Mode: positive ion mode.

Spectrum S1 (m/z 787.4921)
Large [over 20%]: 244.1291 [C10H18N3O4+]; 226.1185 [C10H16N3O3+]; 86.0962 [C5H12N+]; 311.2078 [C15H27N4O3+]; 240.1340 [C11H18N3O3+]; 339.2024; 329.2185; 157.0970 [C7H13N2O2+]; 173.1284 [C8H17N2O2+]; 159.1127 [C7H15N2O2+]; 72.0806 [C4H10N+]; 201.1233 [C9H17N2O3+] | Small [up to 20%]: 187.1078 [C8H15N2O3+]; 258.1444 [C11H20N3O4+]; 155.1177 [C8H15N2O+]; 357.2122; 199.1801 [C11H23N2O+]; 213.1599 [C11H21N2O2+]; 199.1078 [C9H15N2O3+]; 227.1754 [C12H23N2O2+]; 312.1884; 313.1507
Annotation?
Tentative composition C36H67N8O11+. Class: Carboxylic acids and derivatives. Estimated probability 0.77. It comes off at 9.9 min.

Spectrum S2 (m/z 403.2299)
Large [over 20%]: 331.2089 [C15H32NaO6+ loss of C3H4O2]; 403.2301 [precursor] | Small [up to 20%]: 332.2122
What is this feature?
Ion C18H36NaO8+, likely [M+Na]+ of C18H36O8; structure open. Estimated probability 0.85. It comes off at 10.1 min.
Structure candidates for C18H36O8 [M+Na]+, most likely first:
  CC(O)COC(C)COC(C)COC(C)COC(C)COCCC(=O)O (0.30)
  CCC(C)COCCOCCOCCOCCOCCOCCC(=O)O (0.12)
  CC(O)COC(C)COC(C)COC(C)COC(C)COC(C)C(=O)O (in silico) (0.03)
  not listed (0.55)

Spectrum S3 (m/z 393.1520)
Large [over 20%]: 393.1513 [precursor]; 277.0678 [C12H14NaO6+] | Small [up to 20%]: 259.1689; 193.0491 [C10H9O4+]; 149.0230 [C8H5O3+]; 203.1051; 241.1209; 375.1792; 177.0897; 189.1255 [C11H18NaO+]; 199.1105 [C14H15O+]; 227.1240; 329.1372; 121.0641 [C8H9O+]; 135.0794 [C9H11O+]; 173.0952 [C12H13O+]; 151.0742 [C9H11O2+]; 189.0540 [C11H9O3+]; 215.1062 [C14H15O2+]; 347.1466 [C17H24NaO6+ loss of CH2O2]
What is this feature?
Ion C18H26NaO8+, likely [M+Na]+ of C18H26O8; structure open. Class: Benzene and substituted derivatives. A better scan would help confirm this. Estimated probability 0.91. It comes off at 10.2 min.

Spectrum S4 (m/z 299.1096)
Large [over 20%]: 299.1093 [precursor] | Small [up to 20%]: 211.0576 [C8H12NaO5+ loss of C4H8O2]; 271.0782 [C10H16NaO7+ loss of C2H4]; 225.0733 [C9H14NaO5+ loss of C3H6O2]; 239.1419; 281.1537; 147.0800 [C10H11O+]; 253.1599; 211.1105; 253.1219; 225.1274; 239.1055; 179.0316 [C7H8NaO4+]; 271.1695; 183.1165; 271.1067; 257.1530; 161.0961 [C11H13O+]; 185.0957; 171.0802; 235.1475; 173.0952
Which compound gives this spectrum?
Tentatively Triethyl citrate, CCOC(=O)CC(O)(CC(=O)OCC)C(=O)OCC (C12H20O7, [M+Na]+). A better scan would help confirm this. Estimated probability 0.54. It comes off at 10.3 min.
Structure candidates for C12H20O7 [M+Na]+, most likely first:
  Triethyl citrate, CCOC(=O)CC(O)(CC(=O)OCC)C(=O)OCC (0.54)
  not listed (0.46)

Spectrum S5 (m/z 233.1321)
Large [over 20%]: 233.1325 [precursor]; 151.0325 | Small [up to 20%]: 218.1091 [C17H14+•]; 91.0541 [C7H7+]; 191.0855 [C15H11+ loss of C3H6]; 205.1013 [C16H13+ loss of C2H4]; 105.0698 [C8H9+]; 159.1169; 155.0855 [C12H11+ loss of C6H6]; 173.0967; 117.0698 [C9H9+]; 149.0430; 173.1324; 187.1119; 148.0396; 204.0932; 145.1011 [C11H13+ loss of C7H4]; 215.0255; 159.0806; 215.1424; 173.0600; 205.1223
Annotation?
Tentative composition C18H17+. Estimated probability 0.81. It comes off at 10.3 min.

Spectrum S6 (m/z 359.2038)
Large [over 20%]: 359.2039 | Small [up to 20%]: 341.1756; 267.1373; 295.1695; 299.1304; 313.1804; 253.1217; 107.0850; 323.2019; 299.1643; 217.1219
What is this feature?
The ion is C16H32NaO7+. This ion alone may not settle the call. It comes off at 10.5 min.

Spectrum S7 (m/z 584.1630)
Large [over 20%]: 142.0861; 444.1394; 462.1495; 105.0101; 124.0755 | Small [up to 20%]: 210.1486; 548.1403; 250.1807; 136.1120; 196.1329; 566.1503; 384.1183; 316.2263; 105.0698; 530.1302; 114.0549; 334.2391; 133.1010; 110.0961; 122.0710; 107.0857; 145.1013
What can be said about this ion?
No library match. No formula scored well. Precursor loses 2 H2O to 548.1403. Small ions: 145.1013 C11H13+, 142.0861 C7H12NO2+, 136.1120 C9H14N+, 133.1010 C10H13+, 124.0755 C7H10NO+, 122.0710 C6H8N3+, 114.0549 C5H8NO2+, 110.0961 C7H12N+, 107.0857 C8H11+, 105.0698 C8H9+. It comes off at 10.6 min.

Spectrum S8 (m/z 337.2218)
Large [over 20%]: 73.0645 [C4H9O+]; 145.0857 [C7H13O3+] | Small [up to 20%]: 87.0437 [C4H7O2+]; 193.0495; 149.0227; 309.9707; 59.0488; 291.9573; 259.1309; 273.1470; 85.0642; 217.1213; 203.1059; 231.1366; 207.0643; 189.1262; 245.1153
Which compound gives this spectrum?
Tentative composition C16H33O7+. Estimated probability 0.51. It comes off at 10.7 min.

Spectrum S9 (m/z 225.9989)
Large [over 20%]: 179.9938 [C8H6NS2+ loss of CH2O2]; 207.9887 [C9H6NOS2+ loss of H2O]; 225.9994 [precursor] | Small [up to 20%]: 198.0043 [C8H8NOS2+ loss of CO]
Identity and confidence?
[M+H]+ of C9H7NO2S2, probably 2-(1,3-benzothiazol-2-ylsulfanyl)acetic acid, O=C(O)CSc1nc2ccccc2s1. Class: Benzothiazoles. Estimated probability 0.79. It comes off at 10.7 min.
Structure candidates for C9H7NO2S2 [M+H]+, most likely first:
  2-(1,3-benzothiazol-2-ylsulfanyl)acetic acid, O=C(O)CSc1nc2ccccc2s1 (0.79)
  not listed (0.21)

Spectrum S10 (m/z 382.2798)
Large [over 20%]: 145.0859 [C7H13O3+]; 73.0646 [C4H9O+] | Small [up to 20%]: 87.0439 [C4H7O2+]
Which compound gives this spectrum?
Ion C18H40NO7+, likely [M+NH4]+ of C18H36O7; structure open. Estimated probability 0.82. It comes off at 10.8 min.

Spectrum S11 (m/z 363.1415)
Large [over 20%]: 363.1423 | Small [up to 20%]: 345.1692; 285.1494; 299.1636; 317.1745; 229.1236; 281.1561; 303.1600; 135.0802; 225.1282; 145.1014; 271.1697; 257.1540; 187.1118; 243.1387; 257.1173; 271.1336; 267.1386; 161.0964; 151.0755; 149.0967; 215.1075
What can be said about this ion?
Reads as calcium adduct ion (CaC17H27N2O2S+). Estimated probability 0.51. It comes off at 10.9 min.

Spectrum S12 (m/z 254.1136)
Large [over 20%]: 208.0716 [C9H10N3O3+ loss of C2H6O]; 180.0403 [C7H6N3O3+ loss of C4H10O] | Small [up to 20%]: 254.1171; 226.0815
Identity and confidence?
Ion C11H16N3O4+, likely [M+H]+ of C11H15N3O4; structure open. Estimated probability 0.75. It comes off at 10.9 min.
Structure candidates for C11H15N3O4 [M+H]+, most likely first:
  diethyl 2-[(1H-pyrazol-5-ylamino)methylidene]propanedioate, CCOC(=O)C(=CNc1ccn[nH]1)C(=O)OCC (0.06)
  diethyl 2,6-diaminopyridine-3,5-dicarboxylate, CCOC(=O)c1cc(C(=O)OCC)c(N)nc1N (0.05)
  not listed (0.89)

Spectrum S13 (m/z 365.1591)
Large [over 20%]: 193.0130 [C9H5O5+] | Small [up to 20%]: 279.0860 [C14H15O6+ loss of C5H10O]; 69.0697 [C5H9+]; 365.1573 [precursor]; 211.0238 [C9H7O6+]; 87.0802; 243.0658; 203.0706; 259.1333; 305.1420
Which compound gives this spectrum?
Tentative composition C19H25O7+. Estimated probability 0.83. It comes off at 11.0 min.

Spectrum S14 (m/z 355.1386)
Large [over 20%]: 149.0234 [C8H5O3+]; 211.0212; 253.1066 [C13H17O5+]; 269.0655 [C12H13O7+ loss of C5H10O]; 193.0495 [C10H9O4+] | Small [up to 20%]: 140.1069; 198.1491; 167.0342 [C8H7O4+]; 103.0387 [C4H7O3+]; 114.0542; 281.1525; 254.1376; 73.0642 [C4H9O+]; 199.1103; 267.1364; 149.0951 [C10H13O+]; 145.0853 [C7H13O3+]; 95.0848 [C7H11+]; 167.0671; 295.1318; 225.1251; 217.0844
Best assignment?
Ion C17H23O8+, likely [M+H]+ of C17H22O8; structure open. Class: Benzene and substituted derivatives. A better scan would help confirm this. Estimated probability 0.83. It comes off at 11.0 min.

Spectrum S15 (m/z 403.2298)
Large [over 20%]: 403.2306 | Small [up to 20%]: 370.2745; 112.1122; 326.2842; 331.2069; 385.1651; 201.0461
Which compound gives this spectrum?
Tentative composition C24H35O3S+. A better scan would help confirm this. It comes off at 11.1 min.

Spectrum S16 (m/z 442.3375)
Large [over 20%]: 59.0490 [C3H7O+]; 117.0910 [C6H13O2+]; 131.0703 [C6H11O3+]; 117.0547 [C5H9O3+] | Small [up to 20%]: 73.0646 [C4H9O+]; 145.0862 [C7H13O3+]; 175.1328 [C9H19O3+]; 317.1195; 285.0959; 57.0333 [C3H5O+]; 424.1800; 316.1167; 115.0756 [C6H11O2+]; 442.3354 [precursor]; 87.0436; 402.0926; 149.0954; 67.9725; 124.9911; 50.9007
Identity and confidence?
[M+NH4]+ of C21H44O8, probably PPG (7), CC(O)COC(C)COC(C)COC(C)COC(C)COC(C)COC(C)CO. Class: Organooxygen compounds. Estimated probability 0.86. It comes off at 11.3 min.
Structure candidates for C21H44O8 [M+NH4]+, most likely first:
  PPG (7), CC(O)COC(C)COC(C)COC(C)COC(C)COC(C)COC(C)CO (0.86)
  not listed (0.14)

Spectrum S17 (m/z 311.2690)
Large [over 20%]: 293.2587 [C18H33N2O+ loss of H2O]; 311.2692 [precursor]; 100.1119 [C6H14N+] | Small [up to 20%]: 212.1644 [C12H22NO2+ loss of C6H13N]; 83.0853 [C6H11+]; 166.1591 [C11H20N+]; 283.1695; 251.1066; 265.1591; 194.1542; 191.1063; 223.1475; 251.1440
Which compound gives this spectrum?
Tentatively 1,8-diazacycloicosane-9,20-dione, O=C1CCCCCCCCCCC(=O)NCCCCCCN1 (C18H34N2O2, [M+H]+). Estimated probability 0.51. It comes off at 11.4 min.
Structure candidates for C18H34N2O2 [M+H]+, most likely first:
  1,8-diazacycloicosane-9,20-dione, O=C1CCCCCCCCCCC(=O)NCCCCCCN1 (0.51)
  not listed (0.49)

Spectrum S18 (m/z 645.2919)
Large [over 20%]: 572.2628 [C34H38NO7+ loss of CH3N3O]; 601.3027 [C34H41N4O6+ loss of CO2]; 645.2946 [precursor]; 541.2328 [C32H33N2O6+]; 162.1283 [C11H16N+]; 599.2872 [C34H39N4O6+ loss of CH2O2]; 192.1380 [C12H18NO+]; 585.2738; 499.2321; 528.2727 [C33H38NO5+] | Small [up to 20%]: 500.2392 [C26H34N3O7+]; 571.2517; 174.1273 [C12H16N+]; 138.0913 [C8H12NO+]; 497.2540; 513.2488 [C30H33N4O4+]; 485.2159; 455.2444 [C28H31N4O2+]; 190.1228 [C12H16NO+]; 569.2728; 133.1011 [C10H13+]; 298.2155 [C20H28NO+]
Identity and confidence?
Ion C35H41N4O8+, likely [M+H]+ of C35H40N4O8; structure open. Class: Tetrapyrroles and derivatives. Estimated probability 0.87. It comes off at 11.4 min.

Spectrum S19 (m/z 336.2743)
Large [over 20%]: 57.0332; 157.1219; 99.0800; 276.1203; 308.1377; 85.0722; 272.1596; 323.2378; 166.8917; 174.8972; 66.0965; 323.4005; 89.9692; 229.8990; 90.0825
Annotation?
Tentative composition C17H38NO5+. A better scan would help confirm this. It comes off at 11.5 min.

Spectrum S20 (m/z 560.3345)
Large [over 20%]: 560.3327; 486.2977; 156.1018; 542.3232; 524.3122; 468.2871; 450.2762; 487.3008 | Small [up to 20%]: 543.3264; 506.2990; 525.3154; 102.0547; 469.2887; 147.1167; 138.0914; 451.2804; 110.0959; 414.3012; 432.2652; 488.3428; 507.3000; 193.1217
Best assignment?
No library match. No formula scored well. Precursor loses H2O to 542.3232, 2 H2O to 524.3122. Small ions: 156.1018 C8H14NO2+, 147.1167 C11H15+, 138.0914 C8H12NO+, 110.0959 C7H12N+, 102.0547 C4H8NO2+. It comes off at 11.6 min.

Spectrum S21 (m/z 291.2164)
Large [over 20%]: 57.0333 [C3H5O+]; 115.0753 [C6H11O2+]; 59.0490 [C3H7O+]; 157.1224 [C9H17O2+]; 81.0697 [C6H9+] | Small [up to 20%]: 99.0803 [C6H11O+]; 97.0648 [C6H9O+]; 117.0905 [C6H13O2+]; 231.1003; 245.1525; 75.0436; 205.1217; 79.0541; 231.1371; 69.0695; 203.1060; 273.1474; 119.0851; 217.1210; 273.1847; 169.1011; 203.1417
Identity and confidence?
[M+H]+ of C15H30O5; a weak lead is C=CCOCC(C)OCC(C)OCC(C)OCC(C)O or something close to it. Estimated probability 0.51. It comes off at 11.6 min.
Structure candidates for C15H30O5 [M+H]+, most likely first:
  C=CCOCC(C)OCC(C)OCC(C)OCC(C)O (0.40)
  2-[2-[2-(2-prop-2-enoxypropoxy)propoxy]propoxy]propan-1-ol, C=CCOC(C)COC(C)COC(C)COC(C)CO (0.18)
  not listed (0.42)

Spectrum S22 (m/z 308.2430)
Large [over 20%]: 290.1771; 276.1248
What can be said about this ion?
Tentative composition C15H34NO5+. This ion alone may not settle the call. It comes off at 11.7 min.

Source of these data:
Source given for the study: environmental samples
Acquired on: Q Exactive
Preparation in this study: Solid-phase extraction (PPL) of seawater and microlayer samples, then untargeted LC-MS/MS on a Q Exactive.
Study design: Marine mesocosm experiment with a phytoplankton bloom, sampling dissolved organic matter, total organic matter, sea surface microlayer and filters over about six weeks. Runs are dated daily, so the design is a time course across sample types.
Setting: seaspray mesocosm
Extract: solid-phase extraction (PPL)
Material: dissolved organic matter
Title: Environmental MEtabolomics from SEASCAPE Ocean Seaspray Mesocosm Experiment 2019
